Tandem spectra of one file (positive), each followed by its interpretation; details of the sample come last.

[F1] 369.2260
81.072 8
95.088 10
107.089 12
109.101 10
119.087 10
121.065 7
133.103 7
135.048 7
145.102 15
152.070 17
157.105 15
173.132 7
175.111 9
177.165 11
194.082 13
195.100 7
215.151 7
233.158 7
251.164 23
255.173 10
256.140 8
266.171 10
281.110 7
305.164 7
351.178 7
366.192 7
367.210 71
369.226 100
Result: Ion formula probably C18H34NaO6+. A better scan would help confirm this. Retention 3.9 min.

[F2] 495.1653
251.071 7 C16H11O3+
367.133 6
371.127 5
381.114 6 C25H17O4+ (C2H10O5 lost)
395.130 15 C26H19O4+ (CH8O5 lost)
396.134 6
413.139 27 C26H21O5+ (CH6O4 lost)
414.139 7
423.123 100 C27H19O5+ (H8O4 lost)
424.128 31
425.131 4
431.151 4 C26H23O6+ (CH2O2 + H2O lost)
441.134 11
459.148 12 C27H23O7+ (2 H2O lost)
460.151 4
493.281 5
Result: Ion formula probably C27H27O9+. Retention 3.9 min.

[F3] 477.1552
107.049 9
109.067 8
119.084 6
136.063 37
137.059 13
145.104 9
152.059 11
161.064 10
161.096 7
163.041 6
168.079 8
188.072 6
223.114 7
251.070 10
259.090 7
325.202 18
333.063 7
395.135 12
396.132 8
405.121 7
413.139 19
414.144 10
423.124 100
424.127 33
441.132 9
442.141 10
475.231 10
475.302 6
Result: Ion formula probably C27H25O8+. A better scan would help confirm this. Retention 3.9 min.

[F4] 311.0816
92.051 15 C6H6N+
108.045 42 C6H6NO+
127.051 4 C5H7N2O2+ (C7H8N2O2S lost)
141.054 5
154.062 11 C6H8N3O2+ (C6H7NO2S lost)
155.069 8
156.012 35 C6H6NO2S+ (C6H9N3O2 lost)
156.078 100 C6H10N3O2+ (C6H5NO2S lost)
157.080 6
173.059 9
218.024 7 C6H8N3O4S+ (C6H7N lost)
230.080 6
245.104 12 C12H13N4O2+ (H2O2S lost)
311.081 15 C12H15N4O4S+ precursor
Result: Likely Sulfadimethoxine, COc1cc(NS(=O)(=O)c2ccc(N)cc2)nc(OC)n1 (C12H14N4O4S, [M+H]+). Class: Benzene and substituted derivatives. Retention 3.9 min.
Candidates for C12H14N4O4S [M+H]+, with the chance of each: Sulfadimethoxine, COc1cc(NS(=O)(=O)c2ccc(N)cc2)nc(OC)n1 (0.79); sulphamoprine, COc1cc(OC)nc(NS(=O)(=O)c2ccc(N)cc2)n1 (0.09); Sulfadoxine, COc1ncnc(NS(=O)(=O)c2ccc(N)cc2)c1OC (0.05); not listed (0.07)

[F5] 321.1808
83.087 18
105.071 4 C8H9+
108.082 74 C7H10N+
109.087 6
123.045 12
126.093 31
134.098 6 C9H12N+ (C8H13NO4 lost)
136.077 76 C8H10NO+ (C9H15NO3 lost)
137.081 5
150.092 100 C9H12NO+ (C8H13NO3 lost)
151.094 9
168.103 77 C9H14NO2+ (C8H11NO2 lost)
169.108 4
178.087 38 C10H12NO2+ (C7H13NO2 lost)
179.092 7
196.096 22
233.165 8 C14H21N2O+ (C3H4O3 lost)
261.157 6
275.174 6
Result: C17H25N2O4+; most likely C17H24N2O4 as [M+H]+. No structure assigned. Retention 4.0 min.

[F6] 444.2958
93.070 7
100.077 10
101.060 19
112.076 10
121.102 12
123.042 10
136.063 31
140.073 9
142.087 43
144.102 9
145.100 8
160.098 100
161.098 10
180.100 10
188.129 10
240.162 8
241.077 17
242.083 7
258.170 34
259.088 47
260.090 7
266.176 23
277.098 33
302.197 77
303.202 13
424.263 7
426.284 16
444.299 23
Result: Small ions: 121.102 C9H13+, 100.077 C5H10NO+, 93.070 C7H9+. Retention 4.0 min.

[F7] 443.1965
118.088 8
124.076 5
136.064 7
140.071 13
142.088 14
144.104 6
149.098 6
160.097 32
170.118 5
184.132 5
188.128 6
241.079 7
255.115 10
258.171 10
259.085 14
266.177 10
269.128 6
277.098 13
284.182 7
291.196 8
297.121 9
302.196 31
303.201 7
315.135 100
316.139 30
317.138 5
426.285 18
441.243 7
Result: Small ions: 144.104 C7H14NO2+, 142.088 C7H12NO2+, 118.088 C5H12NO2+. Retention 4.1 min.

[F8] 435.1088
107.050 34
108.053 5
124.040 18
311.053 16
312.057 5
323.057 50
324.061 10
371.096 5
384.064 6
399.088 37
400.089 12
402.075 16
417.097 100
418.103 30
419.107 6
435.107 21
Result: Precursor loses 2 H2O to 399.088. Small ions: 107.050 C7H7O+. Ranked ion formulas (unconfirmed): C23H14F3N4O2+ (score 0.25, explains 74%). Retention 4.1 min.

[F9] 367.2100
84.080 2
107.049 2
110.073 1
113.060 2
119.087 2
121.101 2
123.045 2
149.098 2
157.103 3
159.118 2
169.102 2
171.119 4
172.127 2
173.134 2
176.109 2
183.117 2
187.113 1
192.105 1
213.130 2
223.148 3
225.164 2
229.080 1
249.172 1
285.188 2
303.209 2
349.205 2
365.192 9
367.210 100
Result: Small ions: 173.134 C13H17+, 171.119 C13H15+, 169.102 C13H13+, 159.118 C12H15+, 157.103 C12H13+, 149.098 C10H13O+, 119.087 C9H11+. Retention 4.1 min.

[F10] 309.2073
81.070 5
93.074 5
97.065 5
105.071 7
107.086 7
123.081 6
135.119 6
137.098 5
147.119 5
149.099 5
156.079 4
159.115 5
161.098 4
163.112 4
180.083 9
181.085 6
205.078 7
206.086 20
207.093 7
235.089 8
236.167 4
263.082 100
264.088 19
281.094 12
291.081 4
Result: Ion formula probably C18H29O4+. A better scan would help confirm this. Some main peaks are unassigned, so the spectrum may be mixed. Retention 4.1 min.

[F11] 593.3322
244.122 8
261.124 5 C14H17N2O3+
262.130 10 C11H20NO6+
343.167 50 C19H23N2O4+
344.173 100 C14H24N4O6+•
345.181 42 C14H25N4O6+
346.181 6
468.250 56
469.255 27
470.263 15
471.266 5
591.312 7
593.334 80 C33H45N4O6+ precursor
Result: C33H45N4O6+; most likely C33H44N4O6 as [M+H]+. No structure assigned. Class: Tetrapyrroles and derivatives. Retention 4.2 min.
Candidates for C33H44N4O6 [M+H]+, with the chance of each: CCC1=C(C)C(=O)NC1CC1=NC(=Cc2[nH]c(CC3NC(=O)C(CC)C3C)c(C)c2CCC(=O)O)C(CCC(=O)O)=C1C (in silico) (0.12); CCC=C(C)C(Cc1[nH]c(C=C2N=C(CC3NC(=O)C(C)=C3CC)C(C)=C2CCC(=O)O)c(CCC(=O)O)c1C)NC=O (0.04); not listed (0.84)

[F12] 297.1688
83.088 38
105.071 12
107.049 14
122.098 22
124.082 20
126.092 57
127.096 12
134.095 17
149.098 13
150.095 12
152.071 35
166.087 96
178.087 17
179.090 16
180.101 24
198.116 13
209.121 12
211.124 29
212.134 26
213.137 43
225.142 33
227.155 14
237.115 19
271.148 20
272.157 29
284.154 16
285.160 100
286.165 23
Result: Small ions: 122.098 C8H12N+, 105.071 C8H9+. Retention 4.2 min.

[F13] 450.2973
95.061 5 C5H7N2+
95.087 3 C7H11+
107.087 3 C8H11+
109.102 3 C8H13+
110.072 40 C5H8N3+
111.078 5
123.045 5
136.063 6
138.059 3
147.118 4 C11H15+
156.078 26 C6H10N3O2+
159.119 4 C12H15+
175.076 9 C11H11O2+
176.078 2
177.091 3
225.093 17 C15H13O2+
226.095 3
227.070 3
297.112 9
404.291 32
405.288 11
406.307 6 C23H40N3O3+ (CO2 lost)
407.306 3
415.154 5
447.240 3
448.232 6
448.282 5
450.297 100 C24H40N3O5+ precursor
Result: Ion formula probably C24H40N3O5+. A better scan would help confirm this. Retention 4.2 min.

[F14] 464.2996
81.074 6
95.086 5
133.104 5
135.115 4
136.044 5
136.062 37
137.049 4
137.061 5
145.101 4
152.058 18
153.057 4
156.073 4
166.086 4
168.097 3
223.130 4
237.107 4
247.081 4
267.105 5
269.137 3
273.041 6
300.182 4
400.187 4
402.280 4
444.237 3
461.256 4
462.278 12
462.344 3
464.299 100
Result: Small ions: 95.086 C7H11+. Retention 4.3 min.

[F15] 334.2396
81.071 1 C6H9+
105.070 1 C8H9+
107.086 1 C8H11+
109.065 2 C7H9O+
120.081 1 C8H10N+
131.084 3
133.062 1
133.088 1
147.116 1
157.103 2 C12H13+ (C8H19NO3 lost)
159.118 1 C12H15+ (C8H17NO3 lost)
160.114 4
162.092 6 C10H12NO+ (C10H20O2 lost)
163.101 2 C10H13NO+•
171.116 1
176.106 3
177.114 2
190.124 10 C12H16NO+ (C8H16O2 lost)
197.131 2
201.133 1
228.099 1
244.210 2
257.161 1
272.203 17 C18H26NO+ (C2H6O2 lost)
273.199 3
290.216 2
332.225 1
334.239 100 C20H32NO3+ precursor
Result: Ion formula probably C20H32NO3+. Retention 4.3 min.

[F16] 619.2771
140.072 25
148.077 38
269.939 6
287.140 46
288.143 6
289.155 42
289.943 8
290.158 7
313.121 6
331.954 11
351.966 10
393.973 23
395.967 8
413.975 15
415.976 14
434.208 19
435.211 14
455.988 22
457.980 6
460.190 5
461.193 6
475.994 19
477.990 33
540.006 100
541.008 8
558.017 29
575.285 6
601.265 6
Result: Composition C33H39N4O8+; not identified further. A better scan would help confirm this. Some main peaks are unassigned, so the spectrum may be mixed. Retention 4.4 min.

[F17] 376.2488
87.047 3
121.098 2
123.116 2
125.064 2
135.117 4 C10H15+
147.079 2
149.132 3
161.134 2 C12H17+
165.125 2
200.072 2 C12H10NO2+ (C10H24O2 lost)
209.117 2
244.209 3 C17H26N+ (C5H8O4 lost)
255.090 3
271.160 2
272.202 38 C18H26NO+ (C4H8O3 lost)
273.203 4
290.141 2 C16H20NO4+ (C6H14 lost)
290.213 24 C18H28NO2+ (C4H6O2 lost)
291.114 5
291.212 4
292.121 2
305.252 2
361.164 2
374.236 2
376.249 100 C22H34NO4+ precursor
Result: Ion formula probably C22H34NO4+. Retention 4.4 min.

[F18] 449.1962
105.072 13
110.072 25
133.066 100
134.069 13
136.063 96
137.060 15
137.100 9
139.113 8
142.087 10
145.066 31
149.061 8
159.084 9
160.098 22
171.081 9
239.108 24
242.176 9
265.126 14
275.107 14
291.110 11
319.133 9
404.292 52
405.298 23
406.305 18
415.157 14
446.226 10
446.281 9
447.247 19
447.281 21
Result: Composition C27H29O6+; not identified further. A better scan would help confirm this. Retention 4.4 min.

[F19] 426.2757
122.097 11 C8H12N+
126.093 7 C7H12NO+
144.103 7 C7H14NO2+
180.102 5
228.159 5
237.111 6
272.153 7
300.187 9
301.192 100 C18H25N2O2+ (C7H11NO lost)
302.197 26
312.215 5
424.305 4
426.277 37 C25H36N3O3+ precursor
Result: Ion formula probably C25H36N3O3+. Retention 4.5 min.

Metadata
Species: Ceratotherium simum simum
Instrument: maXis
Study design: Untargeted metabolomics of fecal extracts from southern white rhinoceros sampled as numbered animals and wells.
Preparation in this study: Fecal extracts from a standard methanol extraction; C18 reversed-phase UHPLC with positive-mode LC-MS/MS on a Bruker maXis Impact.
Method: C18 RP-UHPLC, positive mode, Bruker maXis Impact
Material: feces
Extract: methanol
Data set: SD Zoo - TheWilds - Maxis
